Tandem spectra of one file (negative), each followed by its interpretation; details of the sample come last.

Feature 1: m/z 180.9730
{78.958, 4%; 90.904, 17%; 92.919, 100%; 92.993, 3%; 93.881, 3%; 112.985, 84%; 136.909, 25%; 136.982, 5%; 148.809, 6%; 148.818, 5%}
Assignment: Likely inorganic or metal-containing ion. The spectrum may be mixed. Eluted at 447 s. Collision energy 35.

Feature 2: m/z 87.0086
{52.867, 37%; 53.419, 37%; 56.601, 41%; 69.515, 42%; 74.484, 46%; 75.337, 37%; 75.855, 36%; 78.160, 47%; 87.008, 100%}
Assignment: Ion formula probably C3H3O3-. This scan alone may not settle the call. Much of the strong signal is not assigned to this ion. Eluted at 433 s. Collision energy 35.

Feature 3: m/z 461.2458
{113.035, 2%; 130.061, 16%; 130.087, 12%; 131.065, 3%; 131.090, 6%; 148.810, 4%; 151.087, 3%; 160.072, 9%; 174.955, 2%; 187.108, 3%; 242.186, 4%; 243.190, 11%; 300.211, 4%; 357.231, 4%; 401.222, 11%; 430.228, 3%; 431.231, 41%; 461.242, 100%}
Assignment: The ion is C19H34N5O8-. The selected precursor is its M+1 isotope peak. Eluted at 444 s. Collision energy 35.

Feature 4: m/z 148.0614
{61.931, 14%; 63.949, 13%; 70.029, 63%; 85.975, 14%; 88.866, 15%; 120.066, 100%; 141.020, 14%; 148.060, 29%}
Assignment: Ion C5H10NO4-, likely [M-H]- of C5H11NO4; structure open. This scan alone may not settle the call. Eluted at 433 s. Collision energy 35.
Candidates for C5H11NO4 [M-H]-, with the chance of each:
- N-[1,3-dihydroxy-2-(hydroxymethyl)propan-2-yl]formamide, O=CNC(CO)(CO)CO, p=0.39
- N-(2,3,4-trihydroxybutyl)formamide, O=CNCC(O)C(O)CO, p=0.04
- not listed, p=0.57
Peak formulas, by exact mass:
- 148.060 C5H10NO4- precursor
- 120.066 C4H10NO3- (CO lost)
- 70.029 C3H4NO- (C2H6O3 lost)

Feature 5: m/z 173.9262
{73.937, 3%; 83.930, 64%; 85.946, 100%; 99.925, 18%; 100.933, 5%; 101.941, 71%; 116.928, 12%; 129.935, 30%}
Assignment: Likely inorganic or metal-containing ion. Eluted at 445 s. Collision energy 35.

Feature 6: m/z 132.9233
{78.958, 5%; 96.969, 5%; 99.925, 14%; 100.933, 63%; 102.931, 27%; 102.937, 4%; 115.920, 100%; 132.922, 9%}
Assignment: Likely inorganic or metal-containing ion. The spectrum may be mixed. Eluted at 441 s. Collision energy 35.

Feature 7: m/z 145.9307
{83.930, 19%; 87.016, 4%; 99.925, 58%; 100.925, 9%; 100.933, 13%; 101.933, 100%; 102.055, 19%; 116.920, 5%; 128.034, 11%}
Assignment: Likely inorganic or metal-containing ion. Eluted at 435 s. Collision energy 35.

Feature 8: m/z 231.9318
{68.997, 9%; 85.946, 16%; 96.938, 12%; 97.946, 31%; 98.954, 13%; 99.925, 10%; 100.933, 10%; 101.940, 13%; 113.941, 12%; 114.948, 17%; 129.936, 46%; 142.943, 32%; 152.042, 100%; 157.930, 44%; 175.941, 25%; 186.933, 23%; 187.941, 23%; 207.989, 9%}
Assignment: Likely inorganic or metal-containing ion. Eluted at 433 s. Collision energy 35.

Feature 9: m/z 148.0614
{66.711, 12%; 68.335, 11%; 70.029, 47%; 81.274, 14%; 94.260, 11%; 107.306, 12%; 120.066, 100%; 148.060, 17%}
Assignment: Ion formula probably C5H10NO4-. Eluted at 448 s. Collision energy 35.
Candidates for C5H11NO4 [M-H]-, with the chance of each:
- N-[1,3-dihydroxy-2-(hydroxymethyl)propan-2-yl]formamide, O=CNC(CO)(CO)CO, p=0.14
- N-(2,3,4-trihydroxybutyl)formamide, O=CNCC(O)C(O)CO, p=0.04
- not listed, p=0.82
Peak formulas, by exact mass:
- 148.060 C5H10NO4- precursor
- 120.066 C4H10NO3- (CO lost)
- 70.029 C3H4NO- (C2H6O3 lost)

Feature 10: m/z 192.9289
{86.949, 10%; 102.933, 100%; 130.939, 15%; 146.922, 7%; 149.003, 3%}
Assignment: Likely inorganic or metal-containing ion. Eluted at 440 s. Collision energy 35.

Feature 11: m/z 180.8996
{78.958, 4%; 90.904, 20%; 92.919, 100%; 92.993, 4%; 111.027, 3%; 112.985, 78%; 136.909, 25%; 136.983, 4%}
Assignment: Likely inorganic or metal-containing ion. The spectrum may be mixed. Eluted at 451 s. Collision energy 35.

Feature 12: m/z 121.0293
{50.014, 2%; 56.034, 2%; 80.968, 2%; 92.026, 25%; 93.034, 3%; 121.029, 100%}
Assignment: Tentatively 4-hydroxybenzaldehyde, O=Cc1ccc(O)cc1 or a related isomer (C7H6O2, [M-H]-). Eluted at 438 s. Collision energy 35.
Candidates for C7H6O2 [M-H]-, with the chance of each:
- 4-hydroxybenzaldehyde, O=Cc1ccc(O)cc1, p=0.48
- 3-Hydroxybenzaldehyde, O=Cc1cccc(O)c1, p=0.13
- 2-Hydroxybenzaldehyde, O=Cc1ccccc1O, p=0.09
- not listed, p=0.30
Peak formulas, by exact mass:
- 121.029 C7H5O2- precursor
- 93.034 C6H5O- (CO lost)
- 92.026 C6H4O-•

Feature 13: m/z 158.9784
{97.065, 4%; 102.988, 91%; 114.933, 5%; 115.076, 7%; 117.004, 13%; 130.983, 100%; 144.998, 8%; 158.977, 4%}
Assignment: Probably not a sample metabolite as such: magnesium adduct ion, MgC3H3O6-. Eluted at 437 s. Collision energy 35.

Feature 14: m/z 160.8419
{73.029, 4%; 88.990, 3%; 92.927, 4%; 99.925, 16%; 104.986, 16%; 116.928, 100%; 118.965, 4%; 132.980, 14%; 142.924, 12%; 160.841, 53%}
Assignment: Likely inorganic or metal-containing ion. The spectrum may be mixed. Eluted at 432 s. Collision energy 35.

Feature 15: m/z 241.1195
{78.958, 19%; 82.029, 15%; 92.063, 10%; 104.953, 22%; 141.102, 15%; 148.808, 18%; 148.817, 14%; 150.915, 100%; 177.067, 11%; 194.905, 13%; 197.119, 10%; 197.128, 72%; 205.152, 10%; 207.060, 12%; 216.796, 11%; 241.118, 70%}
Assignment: Ion C11H17N2O4-, likely [M-H]- of C11H18N2O4; structure open. Much of the strong signal is not assigned to this ion. Eluted at 442 s. Collision energy 35.

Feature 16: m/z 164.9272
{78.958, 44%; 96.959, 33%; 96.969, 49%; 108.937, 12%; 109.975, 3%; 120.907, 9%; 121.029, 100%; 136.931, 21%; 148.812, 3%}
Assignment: Likely inorganic or metal-containing ion. The spectrum may be mixed. Eluted at 449 s. Collision energy 35.

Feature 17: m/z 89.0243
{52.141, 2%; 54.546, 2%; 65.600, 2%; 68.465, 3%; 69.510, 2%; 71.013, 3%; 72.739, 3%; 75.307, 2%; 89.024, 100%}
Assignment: The ion is C3H5O3-. This scan alone may not settle the call. Eluted at 434 s. Collision energy 35.

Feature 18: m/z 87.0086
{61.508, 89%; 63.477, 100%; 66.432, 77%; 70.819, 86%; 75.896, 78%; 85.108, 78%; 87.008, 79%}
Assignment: Ion formula probably C3H3O3-. This scan alone may not settle the call. Much of the strong signal is not assigned to this ion. Eluted at 451 s. Collision energy 35.

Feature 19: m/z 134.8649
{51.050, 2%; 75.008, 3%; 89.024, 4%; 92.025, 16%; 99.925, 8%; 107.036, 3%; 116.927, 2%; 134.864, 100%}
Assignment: No confident formula. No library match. The spectrum may be mixed. Eluted at 432 s. Collision energy 35.

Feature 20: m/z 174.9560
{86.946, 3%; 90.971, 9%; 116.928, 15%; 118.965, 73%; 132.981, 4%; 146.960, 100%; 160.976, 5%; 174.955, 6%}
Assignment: Probably not a sample metabolite as such: calcium adduct ion, CaC3H3O6-. Eluted at 441 s. Collision energy 35.

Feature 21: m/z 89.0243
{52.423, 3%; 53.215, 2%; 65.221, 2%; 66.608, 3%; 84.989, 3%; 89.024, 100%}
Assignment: The ion is C3H5O3-. This scan alone may not settle the call. Eluted at 450 s. Collision energy 35.

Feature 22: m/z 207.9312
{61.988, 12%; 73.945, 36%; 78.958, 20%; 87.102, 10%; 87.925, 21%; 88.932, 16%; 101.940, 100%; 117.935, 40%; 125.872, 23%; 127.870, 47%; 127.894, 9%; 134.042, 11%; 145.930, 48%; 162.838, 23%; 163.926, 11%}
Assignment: Likely inorganic or metal-containing ion. Eluted at 443 s. Collision energy 35.

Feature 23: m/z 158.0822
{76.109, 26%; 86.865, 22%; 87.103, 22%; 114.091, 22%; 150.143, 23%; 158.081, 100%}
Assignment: Ion formula probably C7H12NO3-. Eluted at 446 s. Collision energy 35.

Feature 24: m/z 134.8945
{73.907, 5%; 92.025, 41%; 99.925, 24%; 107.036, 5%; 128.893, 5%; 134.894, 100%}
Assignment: Likely inorganic or metal-containing ion. This scan alone may not settle the call. The spectrum may be mixed. Eluted at 443 s. Collision energy 35.

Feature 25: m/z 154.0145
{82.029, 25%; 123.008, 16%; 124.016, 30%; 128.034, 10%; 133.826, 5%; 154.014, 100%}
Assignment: Ion C6H4NO4-, likely [M-H]- of C6H5NO4; structure open. Eluted at 431 s. Collision energy 35.

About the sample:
Sample origin: Homo sapiens
Acquired on: Thermo Fusion Tribrid Orbitrap
Treatment: none (non-IBD control)
Material: colon biopsy
Clinical group: non-IBD control
Sample: sample source: Biopsy; factor: Control; chromatography: Reversed phase; ACQUITY UPLC CSH C18 (100 x 1 mm, 1.7 um)
Title: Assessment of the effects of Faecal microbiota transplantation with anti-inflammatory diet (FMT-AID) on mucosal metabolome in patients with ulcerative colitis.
